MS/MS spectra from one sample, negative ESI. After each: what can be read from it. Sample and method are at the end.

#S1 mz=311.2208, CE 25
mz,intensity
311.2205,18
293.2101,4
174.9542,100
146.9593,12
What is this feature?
Best ion formula, uncertain: C18H31O4-. The call may need more than this one scan. Some main peaks are unassigned, so the spectrum may be mixed. The spectrum may be mixed. Eluted at 244 s.

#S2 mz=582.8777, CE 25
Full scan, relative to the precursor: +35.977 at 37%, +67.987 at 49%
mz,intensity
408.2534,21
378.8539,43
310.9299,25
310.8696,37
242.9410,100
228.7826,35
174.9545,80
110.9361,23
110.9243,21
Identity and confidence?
Reads as inorganic or metal-containing ion. Eluted at 245 s.

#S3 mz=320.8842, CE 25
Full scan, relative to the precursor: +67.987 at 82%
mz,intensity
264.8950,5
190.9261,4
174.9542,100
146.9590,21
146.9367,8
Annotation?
Reads as inorganic or metal-containing ion. Eluted at 244 s.

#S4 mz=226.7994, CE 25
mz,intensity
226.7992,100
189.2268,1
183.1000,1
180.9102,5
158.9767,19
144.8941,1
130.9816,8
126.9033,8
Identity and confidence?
Reads as inorganic or metal-containing ion. Eluted at 246 s.

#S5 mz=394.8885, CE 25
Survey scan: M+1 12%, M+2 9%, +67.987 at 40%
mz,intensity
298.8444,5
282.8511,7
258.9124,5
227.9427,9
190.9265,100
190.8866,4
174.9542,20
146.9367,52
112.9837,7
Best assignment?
Reads as inorganic or metal-containing ion. Eluted at 245 s.

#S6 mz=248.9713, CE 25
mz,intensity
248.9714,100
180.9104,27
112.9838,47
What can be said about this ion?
Reads as inorganic or metal-containing ion. This scan alone may not settle the call. The spectrum may be mixed. Eluted at 247 s.

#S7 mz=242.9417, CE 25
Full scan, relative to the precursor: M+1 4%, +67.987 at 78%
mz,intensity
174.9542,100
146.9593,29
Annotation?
Reads as inorganic or metal-containing ion. This scan alone may not settle the call. Eluted at 246 s.

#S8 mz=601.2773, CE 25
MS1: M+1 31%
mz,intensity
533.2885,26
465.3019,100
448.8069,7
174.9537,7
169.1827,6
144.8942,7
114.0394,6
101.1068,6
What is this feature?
Tentative formulas, best first: C28H47N2O8P2- (66% of fragment height). Eluted at 244 s.

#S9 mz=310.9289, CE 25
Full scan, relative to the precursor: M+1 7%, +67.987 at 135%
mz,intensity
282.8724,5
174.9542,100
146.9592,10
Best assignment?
Reads as inorganic or metal-containing ion. Eluted at 244 s.

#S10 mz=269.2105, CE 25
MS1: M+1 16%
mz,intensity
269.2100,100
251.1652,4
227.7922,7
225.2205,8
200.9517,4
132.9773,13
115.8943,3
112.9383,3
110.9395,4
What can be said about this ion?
Best ion formula, uncertain: C16H29O3-. Eluted at 244 s.

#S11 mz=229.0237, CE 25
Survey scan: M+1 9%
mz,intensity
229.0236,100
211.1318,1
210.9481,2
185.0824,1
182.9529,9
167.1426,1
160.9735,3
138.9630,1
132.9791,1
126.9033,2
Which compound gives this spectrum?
Reads as inorganic or metal-containing ion. Eluted at 248 s.

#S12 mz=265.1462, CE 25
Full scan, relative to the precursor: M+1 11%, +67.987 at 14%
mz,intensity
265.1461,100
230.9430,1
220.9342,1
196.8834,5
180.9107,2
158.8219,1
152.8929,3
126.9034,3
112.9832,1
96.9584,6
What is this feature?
Reads as inorganic or metal-containing ion. Eluted at 246 s.

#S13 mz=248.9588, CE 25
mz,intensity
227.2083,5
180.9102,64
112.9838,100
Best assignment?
Reads as inorganic or metal-containing ion. This scan alone may not settle the call. The spectrum may be mixed. Eluted at 246 s.

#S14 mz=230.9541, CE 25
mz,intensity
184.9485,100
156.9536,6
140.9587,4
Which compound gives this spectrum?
Reads as inorganic or metal-containing ion. Eluted at 247 s.

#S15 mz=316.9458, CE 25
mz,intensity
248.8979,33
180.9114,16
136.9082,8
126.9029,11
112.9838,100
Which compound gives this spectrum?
Reads as inorganic or metal-containing ion. The spectrum may be mixed. Eluted at 248 s.

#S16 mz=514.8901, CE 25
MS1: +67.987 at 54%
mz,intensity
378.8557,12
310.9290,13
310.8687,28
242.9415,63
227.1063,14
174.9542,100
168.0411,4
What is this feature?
Reads as inorganic or metal-containing ion. Eluted at 248 s.

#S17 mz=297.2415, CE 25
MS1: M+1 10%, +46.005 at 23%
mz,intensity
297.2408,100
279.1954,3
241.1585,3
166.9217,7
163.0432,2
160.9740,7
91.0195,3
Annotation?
Reads as inorganic or metal-containing ion. Eluted at 244 s.

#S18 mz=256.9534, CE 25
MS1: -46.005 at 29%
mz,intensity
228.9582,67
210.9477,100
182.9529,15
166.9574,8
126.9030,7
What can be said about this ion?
Reads as inorganic or metal-containing ion. Eluted at 245 s.

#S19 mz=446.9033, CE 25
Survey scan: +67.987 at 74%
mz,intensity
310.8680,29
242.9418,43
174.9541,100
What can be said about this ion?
Reads as inorganic or metal-containing ion. Eluted at 245 s.

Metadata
MS platform: Thermo Q Exactive Plus Orbitrap
Preparation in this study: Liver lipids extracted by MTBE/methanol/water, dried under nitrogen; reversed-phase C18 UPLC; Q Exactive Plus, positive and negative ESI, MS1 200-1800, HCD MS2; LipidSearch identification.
Run details: method: negative mode, reversed phase C18; run type: pooled QC; chromatography: Reversed phase; ACQUITY UPLC CSH C18 (100 x 2.1mm,1.7um); material: Liver
Title: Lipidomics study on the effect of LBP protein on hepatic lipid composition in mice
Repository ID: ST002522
